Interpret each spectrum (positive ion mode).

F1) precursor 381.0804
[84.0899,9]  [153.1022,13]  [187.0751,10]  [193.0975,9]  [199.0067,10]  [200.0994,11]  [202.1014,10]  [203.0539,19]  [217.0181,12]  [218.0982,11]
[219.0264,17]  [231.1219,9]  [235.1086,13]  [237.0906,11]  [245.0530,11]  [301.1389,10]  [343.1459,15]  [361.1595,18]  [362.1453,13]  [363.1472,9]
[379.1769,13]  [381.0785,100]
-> Likely inorganic or metal-containing ion. This scan alone may not settle the call. Estimated probability 0.77. Retention time: 18 s.

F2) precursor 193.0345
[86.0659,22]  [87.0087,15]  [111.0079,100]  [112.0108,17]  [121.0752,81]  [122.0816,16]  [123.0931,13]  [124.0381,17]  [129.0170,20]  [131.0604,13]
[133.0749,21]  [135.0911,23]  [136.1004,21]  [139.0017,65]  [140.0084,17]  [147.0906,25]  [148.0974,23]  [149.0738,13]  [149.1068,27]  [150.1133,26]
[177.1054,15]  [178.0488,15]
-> C6H9O7+; most likely C6H8O7 as [M+H]+. No structure assigned. Much of the strong signal is not assigned to this ion. Retention time: 26 s.

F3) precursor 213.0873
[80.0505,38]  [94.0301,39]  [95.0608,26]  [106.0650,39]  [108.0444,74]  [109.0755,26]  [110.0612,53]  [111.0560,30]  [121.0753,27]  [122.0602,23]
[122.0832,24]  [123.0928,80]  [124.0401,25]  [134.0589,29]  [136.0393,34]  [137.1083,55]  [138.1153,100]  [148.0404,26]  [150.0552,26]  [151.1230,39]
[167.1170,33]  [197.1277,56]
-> C9H13N2O4+; most likely C9H12N2O4 as [M+H]+. No structure assigned. Estimated probability 0.71. Retention time: 27 s.
Peaks: 80.0505 C5H6N+ | 95.0608 C5H7N2+ | 106.0650 C7H8N+ | 108.0444 C6H6NO+ | 109.0755 C6H9N2+ | 111.0560 C5H7N2O+ | 121.0753 C7H9N2+ (loss of C2H4O4) | 122.0602 C7H8NO+ (loss of C2H5NO3) | 122.0832 C7H10N2+• | 123.0928 C7H11N2+ (loss of C2H2O4) | 124.0401 C6H6NO2+ (loss of C3H7NO2) | 134.0589 C8H8NO+ (loss of CH5NO3) | 136.0393 C7H6NO2+ (loss of C2H7NO2) | 148.0404 C8H6NO2+ (loss of CH7NO2) | 150.0552 C8H8NO2+ (loss of CH5NO2)

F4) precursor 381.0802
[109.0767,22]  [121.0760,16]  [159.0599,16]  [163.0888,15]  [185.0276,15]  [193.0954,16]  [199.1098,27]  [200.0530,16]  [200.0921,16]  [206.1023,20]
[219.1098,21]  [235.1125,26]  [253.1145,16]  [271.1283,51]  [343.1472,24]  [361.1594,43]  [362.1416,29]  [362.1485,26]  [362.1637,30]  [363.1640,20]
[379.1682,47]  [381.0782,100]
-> Likely inorganic or metal-containing ion. This scan alone may not settle the call. Estimated probability 0.77. Retention time: 20 s.

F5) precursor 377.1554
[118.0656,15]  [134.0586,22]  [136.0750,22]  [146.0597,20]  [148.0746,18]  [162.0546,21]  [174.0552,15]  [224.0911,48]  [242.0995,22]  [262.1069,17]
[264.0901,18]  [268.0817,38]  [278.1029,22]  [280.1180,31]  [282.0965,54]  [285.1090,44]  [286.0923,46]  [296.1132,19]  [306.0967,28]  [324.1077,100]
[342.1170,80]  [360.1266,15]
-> C15H25N2O9+; most likely C15H24N2O9 as [M+H]+. No structure assigned. Estimated probability 0.85. Retention time: 39 s.
Peaks: 118.0656 C8H8N+ | 136.0750 C8H10NO+ | 146.0597 C9H8NO+ | 148.0746 C9H10NO+ | 162.0546 C9H8NO2+ | 174.0552 C10H8NO2+ | 224.0911 C11H14NO4+ | 262.1069 C14H16NO4+ | 268.0817 C12H14NO6+ | 278.1029 C14H16NO5+ (loss of CH9NO4) | 280.1180 C14H18NO5+ (loss of CH7NO4) | 282.0965 C13H16NO6+ (loss of C2H9NO3) | 285.1090 C12H17N2O6+ (loss of C3H8O3) | 286.0923 C12H16NO7+ (loss of C3H9NO2) | 296.1132 C14H18NO6+ (loss of CH7NO3) | 306.0967 C15H16NO6+ (loss of H9NO3) | 324.1077 C15H18NO7+ (loss of 2 H2O + NH3) | 342.1170 C15H20NO8+ (loss of H2O + NH3) | 360.1266 C15H22NO9+ (loss of NH3)

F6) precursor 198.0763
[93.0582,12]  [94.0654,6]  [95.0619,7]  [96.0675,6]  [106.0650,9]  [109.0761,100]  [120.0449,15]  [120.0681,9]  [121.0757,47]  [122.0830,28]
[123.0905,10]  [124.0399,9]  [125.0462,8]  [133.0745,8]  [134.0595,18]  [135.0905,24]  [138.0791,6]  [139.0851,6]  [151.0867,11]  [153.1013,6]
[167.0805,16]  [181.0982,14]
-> The ion is C9H12NO4+. This scan alone may not settle the call. Much of the strong signal is not assigned to this ion. Retention time: 35 s.

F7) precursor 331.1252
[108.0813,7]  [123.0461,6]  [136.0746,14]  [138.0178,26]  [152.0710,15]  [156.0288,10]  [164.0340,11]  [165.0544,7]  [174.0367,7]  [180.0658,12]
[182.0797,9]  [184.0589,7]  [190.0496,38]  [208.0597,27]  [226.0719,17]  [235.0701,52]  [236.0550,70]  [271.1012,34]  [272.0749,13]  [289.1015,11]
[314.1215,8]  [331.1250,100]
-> C12H19N4O7+; most likely C12H18N4O7 as [M+H]+. No structure assigned. Estimated probability 0.73. Retention time: 39 s.
Peaks: 108.0813 C7H10N+ | 138.0178 C6H4NO3+ | 152.0710 C8H10NO2+ | 156.0288 C6H6NO4+ | 164.0340 C8H6NO3+ | 165.0544 C9H9O3+ | 180.0658 C9H10NO3+ | 190.0496 C10H8NO3+ | 208.0597 C10H10NO4+ | 226.0719 C10H12NO5+ | 235.0701 C11H11N2O4+ (loss of CH8N2O3) | 236.0550 C11H10NO5+ (loss of CH9N3O2) | 289.1015 C11H17N2O7+ (loss of CH2N2) | 314.1215 C12H18N4O6+• | 331.1250 C12H19N4O7+ (precursor)

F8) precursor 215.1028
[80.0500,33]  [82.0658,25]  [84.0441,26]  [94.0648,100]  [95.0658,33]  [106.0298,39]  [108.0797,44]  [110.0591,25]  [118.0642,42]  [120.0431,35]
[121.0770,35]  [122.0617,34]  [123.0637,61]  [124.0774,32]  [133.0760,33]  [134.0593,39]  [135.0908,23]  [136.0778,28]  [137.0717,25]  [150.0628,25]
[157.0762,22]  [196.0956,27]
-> Ion formula probably C9H15N2O4+. Estimated probability 0.82. Retention time: 32 s.
Peaks: 80.0500 C5H6N+ | 82.0658 C5H8N+ | 84.0441 C4H6NO+ | 94.0648 C6H8N+ | 106.0298 C6H4NO+ | 108.0797 C7H10N+ | 110.0591 C6H8NO+ | 118.0642 C8H8N+ (loss of CH7NO4) | 120.0431 C7H6NO+ (loss of C2H9NO3) | 121.0770 C7H9N2+ (loss of C2H6O4) | 133.0760 C8H9N2+ (loss of CH6O4) | 134.0593 C8H8NO+ (loss of CH7NO3) | 137.0717 C7H9N2O+ (loss of C2H6O3)

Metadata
Sample origin: Solanum tuberosum
Instrument: maXis Impact
Sample metadata: strain: Russet Burbank; method: C18 reversed-phase, positive polarity, maXis Impact; material: potato tuber; treatment: Chips; flesh color: White
Dataset: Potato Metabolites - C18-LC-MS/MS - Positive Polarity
